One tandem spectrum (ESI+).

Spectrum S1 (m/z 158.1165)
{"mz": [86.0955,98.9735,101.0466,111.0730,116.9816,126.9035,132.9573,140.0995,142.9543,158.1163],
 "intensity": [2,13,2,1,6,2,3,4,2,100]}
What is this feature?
Formula: undetermined. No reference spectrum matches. Retention time: 0.4 min.

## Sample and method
Organism or sample type: Mus musculus
Acquired on: maXis
Health: autism spectrum disorder model
Data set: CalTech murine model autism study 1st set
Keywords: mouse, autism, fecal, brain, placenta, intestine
